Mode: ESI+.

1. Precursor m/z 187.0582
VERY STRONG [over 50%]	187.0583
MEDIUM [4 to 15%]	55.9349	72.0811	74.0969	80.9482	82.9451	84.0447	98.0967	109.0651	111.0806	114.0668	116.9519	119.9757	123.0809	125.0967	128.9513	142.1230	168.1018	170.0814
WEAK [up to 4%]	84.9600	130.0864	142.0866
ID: Ion formula probably C6H12NaO5+. Another ion of the same compound would help confirm this. Eluted at 0.4 min.

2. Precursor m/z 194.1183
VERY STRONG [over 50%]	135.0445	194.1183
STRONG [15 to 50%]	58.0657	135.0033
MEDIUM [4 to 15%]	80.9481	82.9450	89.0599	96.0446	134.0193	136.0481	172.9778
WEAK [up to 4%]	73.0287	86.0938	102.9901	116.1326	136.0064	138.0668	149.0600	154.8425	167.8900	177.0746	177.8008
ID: Likely formula C11H15NO2 ([M+H]+, ion C11H16NO2+). This scan alone may not settle the call. (p = 0.90). Eluted at 0.4 min.
Peak assignments: 58.0657: C3H8N+; 73.0287: C3H5O2+; 96.0446: C5H6NO+; 135.0445: C8H7O2+; 149.0600: C9H9O2+; 194.1183: C11H16NO2+ precursor
Chance of each structure for C11H15NO2 [M+H]+: 0.07 1,3-Benzodioxolylbutanamine, CCC(N)Cc1ccc2c(c1)OCO2; 0.03 CNC(C)Cc1cccc(C(=O)O)c1 (in silico); 0.90 something else

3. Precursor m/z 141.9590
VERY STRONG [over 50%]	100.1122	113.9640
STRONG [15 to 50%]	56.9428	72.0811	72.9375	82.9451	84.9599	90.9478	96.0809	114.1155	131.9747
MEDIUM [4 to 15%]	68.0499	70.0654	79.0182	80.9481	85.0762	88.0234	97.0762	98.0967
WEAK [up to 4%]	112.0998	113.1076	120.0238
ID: Likely inorganic or metal-containing ion. (p = 0.80). Eluted at 0.4 min.

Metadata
Species: Homo sapiens
Instrument: Q Exactive
Material: serum
Dataset: U19 T1000 Serum Untargeted Metabolomics
Tags: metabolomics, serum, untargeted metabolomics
